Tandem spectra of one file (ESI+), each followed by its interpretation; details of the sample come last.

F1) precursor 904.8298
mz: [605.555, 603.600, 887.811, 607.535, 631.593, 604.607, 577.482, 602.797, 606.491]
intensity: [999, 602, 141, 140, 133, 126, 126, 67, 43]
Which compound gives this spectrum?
Best ion formula, uncertain: C57H110NO6+. Observed at 28.8 min.

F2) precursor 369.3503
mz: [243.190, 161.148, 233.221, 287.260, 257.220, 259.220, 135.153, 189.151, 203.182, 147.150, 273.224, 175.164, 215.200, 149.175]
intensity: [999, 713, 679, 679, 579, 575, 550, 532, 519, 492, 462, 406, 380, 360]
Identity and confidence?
Best ion formula, uncertain: C27H45+. A better scan would help confirm this. Some main peaks are unassigned, so the spectrum may be mixed. Observed at 28.9 min.

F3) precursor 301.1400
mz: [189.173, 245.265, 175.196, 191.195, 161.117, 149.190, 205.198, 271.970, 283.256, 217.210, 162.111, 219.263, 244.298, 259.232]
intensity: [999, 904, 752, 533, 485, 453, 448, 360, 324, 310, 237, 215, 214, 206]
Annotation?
Fragments with one fitting formula: 161.117 C8H17O3+. No confident formula. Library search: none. Observed at 29.0 min.

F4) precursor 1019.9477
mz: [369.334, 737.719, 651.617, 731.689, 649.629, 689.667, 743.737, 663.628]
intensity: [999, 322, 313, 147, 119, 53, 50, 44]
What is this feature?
Best ion formula, uncertain: C72H123O2+. A better scan would help confirm this. Some main peaks are unassigned, so the spectrum may be mixed. Observed at 29.0 min.

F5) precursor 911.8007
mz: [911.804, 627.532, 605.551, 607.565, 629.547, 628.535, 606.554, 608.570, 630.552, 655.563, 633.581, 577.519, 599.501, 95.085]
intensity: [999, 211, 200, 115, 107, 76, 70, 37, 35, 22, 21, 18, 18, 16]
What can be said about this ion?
Fragments: 655.563 C41H76NaO4+, 627.532 C39H72NaO4+, 605.551 C39H73O4+, 599.501 C37H68NaO4+. C57H108NaO6+; most likely C57H108O6 as [M+Na]+. No structure assigned. Estimated probability 0.87. Observed at 29.2 min.

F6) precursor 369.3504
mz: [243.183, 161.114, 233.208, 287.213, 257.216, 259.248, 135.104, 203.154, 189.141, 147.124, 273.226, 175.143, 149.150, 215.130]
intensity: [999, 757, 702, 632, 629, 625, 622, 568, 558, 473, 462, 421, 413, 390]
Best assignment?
Best ion formula, uncertain: C27H45+. A better scan would help confirm this. Some main peaks are unassigned, so the spectrum may be mixed. Observed at 29.3 min.

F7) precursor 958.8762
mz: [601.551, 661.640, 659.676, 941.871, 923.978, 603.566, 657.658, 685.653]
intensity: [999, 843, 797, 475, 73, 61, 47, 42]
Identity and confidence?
The ion is C61H116NO6+. A better scan would help confirm this. Observed at 29.3 min.

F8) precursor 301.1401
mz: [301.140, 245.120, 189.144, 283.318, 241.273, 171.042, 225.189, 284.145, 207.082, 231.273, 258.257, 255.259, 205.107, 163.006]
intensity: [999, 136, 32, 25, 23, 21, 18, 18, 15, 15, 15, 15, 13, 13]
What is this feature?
Best ion formula, uncertain: C16H22NaO4+. A better scan would help confirm this. Observed at 29.4 min.

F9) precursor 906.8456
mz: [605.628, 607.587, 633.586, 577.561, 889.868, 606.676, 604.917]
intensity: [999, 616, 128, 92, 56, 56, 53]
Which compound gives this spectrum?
Best ion formula, uncertain: C57H112NO6+. Observed at 29.4 min.

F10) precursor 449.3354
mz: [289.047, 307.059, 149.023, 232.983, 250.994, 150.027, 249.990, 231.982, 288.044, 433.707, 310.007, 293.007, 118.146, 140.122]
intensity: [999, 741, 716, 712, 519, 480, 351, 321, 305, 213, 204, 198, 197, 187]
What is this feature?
Best ion formula, uncertain: C26H45N2O4+. A better scan would help confirm this. Observed at 29.4 min.

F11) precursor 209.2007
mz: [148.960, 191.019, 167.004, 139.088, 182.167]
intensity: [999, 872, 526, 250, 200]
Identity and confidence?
The ion is C13H25N2+. A better scan would help confirm this. Some main peaks are unassigned, so the spectrum may be mixed. Observed at 29.5 min.

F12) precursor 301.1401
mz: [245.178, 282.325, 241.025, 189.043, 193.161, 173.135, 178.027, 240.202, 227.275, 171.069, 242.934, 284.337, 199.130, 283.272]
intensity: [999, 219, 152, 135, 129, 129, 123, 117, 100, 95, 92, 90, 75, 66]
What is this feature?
Best ion formula, uncertain: C16H22NaO4+. A better scan would help confirm this. Observed at 29.5 min.

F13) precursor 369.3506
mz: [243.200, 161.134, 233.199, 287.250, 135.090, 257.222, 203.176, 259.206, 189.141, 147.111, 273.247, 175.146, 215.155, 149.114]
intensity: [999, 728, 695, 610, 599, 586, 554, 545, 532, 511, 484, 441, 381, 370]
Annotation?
Best ion formula, uncertain: C27H45+. A better scan would help confirm this. Some main peaks are unassigned, so the spectrum may be mixed. Observed at 29.5 min.

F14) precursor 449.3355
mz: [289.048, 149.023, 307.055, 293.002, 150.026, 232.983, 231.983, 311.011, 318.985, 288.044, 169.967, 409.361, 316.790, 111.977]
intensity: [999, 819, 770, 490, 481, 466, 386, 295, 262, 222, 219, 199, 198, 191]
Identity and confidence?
Best ion formula, uncertain: C26H45N2O4+. A better scan would help confirm this. Observed at 29.5 min.

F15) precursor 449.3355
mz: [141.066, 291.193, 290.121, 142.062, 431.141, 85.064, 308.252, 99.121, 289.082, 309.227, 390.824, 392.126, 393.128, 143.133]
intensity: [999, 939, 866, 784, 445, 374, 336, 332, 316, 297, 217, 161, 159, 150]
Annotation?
Fragment formulas: 141.066 C6H9N2O2+, 85.064 C5H9O+. Best ion formula, uncertain: C26H45N2O4+. Observed at 29.6 min.

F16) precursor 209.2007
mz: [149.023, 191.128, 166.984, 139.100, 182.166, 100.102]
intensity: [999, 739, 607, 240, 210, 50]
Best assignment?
The ion is C13H25N2+. A better scan would help confirm this. Some main peaks are unassigned, so the spectrum may be mixed. Observed at 29.7 min.

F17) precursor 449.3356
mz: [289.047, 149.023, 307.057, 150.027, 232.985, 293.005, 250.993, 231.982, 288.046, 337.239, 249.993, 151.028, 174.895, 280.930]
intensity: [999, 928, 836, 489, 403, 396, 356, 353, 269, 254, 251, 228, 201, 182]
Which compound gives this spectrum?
Best ion formula, uncertain: C26H45N2O4+. A better scan would help confirm this. Observed at 29.7 min.

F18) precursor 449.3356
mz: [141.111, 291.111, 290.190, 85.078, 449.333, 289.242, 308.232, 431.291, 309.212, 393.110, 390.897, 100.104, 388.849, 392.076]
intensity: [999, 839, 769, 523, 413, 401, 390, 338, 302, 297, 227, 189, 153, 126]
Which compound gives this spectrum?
Best ion formula, uncertain: C26H45N2O4+. A better scan would help confirm this. Some main peaks are unassigned, so the spectrum may be mixed. Observed at 29.8 min.

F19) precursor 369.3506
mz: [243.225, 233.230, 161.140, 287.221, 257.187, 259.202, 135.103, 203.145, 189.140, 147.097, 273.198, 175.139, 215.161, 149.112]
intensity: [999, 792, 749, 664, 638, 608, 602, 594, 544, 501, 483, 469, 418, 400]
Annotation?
Best ion formula, uncertain: C27H45+. A better scan would help confirm this. Some main peaks are unassigned, so the spectrum may be mixed. Observed at 29.8 min.

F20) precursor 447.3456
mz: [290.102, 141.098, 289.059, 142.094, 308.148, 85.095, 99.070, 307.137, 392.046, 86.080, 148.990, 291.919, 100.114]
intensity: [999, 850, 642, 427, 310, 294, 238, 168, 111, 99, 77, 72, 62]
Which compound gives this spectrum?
Best ion formula, uncertain: C28H47O4+. A better scan would help confirm this. Some main peaks are unassigned, so the spectrum may be mixed. Observed at 29.8 min.

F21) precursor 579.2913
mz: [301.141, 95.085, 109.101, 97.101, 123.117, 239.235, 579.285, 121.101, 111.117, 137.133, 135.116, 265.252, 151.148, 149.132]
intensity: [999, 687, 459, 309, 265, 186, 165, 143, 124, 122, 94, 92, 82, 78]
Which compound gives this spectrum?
Fragment formulas: 301.141 C16H22NaO4+, 239.235 C16H31O+, 123.117 C9H15+, 109.101 C8H13+, 97.101 C7H13+, 95.085 C7H11+. Best ion formula, uncertain: C32H44NaO8+. Estimated probability 0.59. Observed at 29.8 min.

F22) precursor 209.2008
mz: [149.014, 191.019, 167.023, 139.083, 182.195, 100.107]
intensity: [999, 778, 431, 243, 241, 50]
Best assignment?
The ion is C13H25N2+. A better scan would help confirm this. Some main peaks are unassigned, so the spectrum may be mixed. Observed at 29.9 min.

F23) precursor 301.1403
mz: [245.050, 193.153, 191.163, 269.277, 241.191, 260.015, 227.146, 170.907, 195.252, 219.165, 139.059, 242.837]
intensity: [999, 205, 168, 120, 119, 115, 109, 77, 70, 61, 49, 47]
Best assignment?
Best ion formula, uncertain: C16H22NaO4+. A better scan would help confirm this. Observed at 29.9 min.

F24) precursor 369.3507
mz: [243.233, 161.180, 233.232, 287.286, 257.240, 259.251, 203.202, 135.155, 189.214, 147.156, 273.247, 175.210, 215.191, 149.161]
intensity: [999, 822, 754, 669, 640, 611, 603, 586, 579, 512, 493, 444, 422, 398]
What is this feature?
The ion is C27H45+. A better scan would help confirm this. Some main peaks are unassigned, so the spectrum may be mixed. Observed at 30.0 min.

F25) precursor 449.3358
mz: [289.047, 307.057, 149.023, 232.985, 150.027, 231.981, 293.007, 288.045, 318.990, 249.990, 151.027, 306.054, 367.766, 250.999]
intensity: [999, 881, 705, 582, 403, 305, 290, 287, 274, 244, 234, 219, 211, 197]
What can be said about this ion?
Best ion formula, uncertain: C26H45N2O4+. A better scan would help confirm this. Observed at 30.0 min.

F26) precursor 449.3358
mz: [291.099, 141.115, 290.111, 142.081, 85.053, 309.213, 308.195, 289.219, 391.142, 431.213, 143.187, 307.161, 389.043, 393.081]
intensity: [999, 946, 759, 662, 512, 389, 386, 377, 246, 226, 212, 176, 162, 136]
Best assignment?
Best ion formula, uncertain: C26H45N2O4+. A better scan would help confirm this. Some main peaks are unassigned, so the spectrum may be mixed. Observed at 30.0 min.

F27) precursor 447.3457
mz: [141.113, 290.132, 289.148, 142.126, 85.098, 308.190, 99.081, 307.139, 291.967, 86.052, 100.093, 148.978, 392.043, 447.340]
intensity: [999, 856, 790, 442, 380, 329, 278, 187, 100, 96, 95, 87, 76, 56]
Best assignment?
Best ion formula, uncertain: C28H47O4+. Some main peaks are unassigned, so the spectrum may be mixed. Observed at 30.0 min.

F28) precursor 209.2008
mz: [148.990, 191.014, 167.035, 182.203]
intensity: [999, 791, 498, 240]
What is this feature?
The ion is C13H25N2+. A better scan would help confirm this. Some main peaks are unassigned, so the spectrum may be mixed. Observed at 30.1 min.

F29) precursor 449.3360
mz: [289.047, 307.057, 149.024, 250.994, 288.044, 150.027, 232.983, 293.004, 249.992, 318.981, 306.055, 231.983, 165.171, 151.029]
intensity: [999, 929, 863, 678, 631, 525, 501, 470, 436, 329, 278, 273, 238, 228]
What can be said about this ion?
Best ion formula, uncertain: C26H45N2O4+. A better scan would help confirm this. Observed at 30.2 min.

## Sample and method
Source: Homo sapiens
Sample: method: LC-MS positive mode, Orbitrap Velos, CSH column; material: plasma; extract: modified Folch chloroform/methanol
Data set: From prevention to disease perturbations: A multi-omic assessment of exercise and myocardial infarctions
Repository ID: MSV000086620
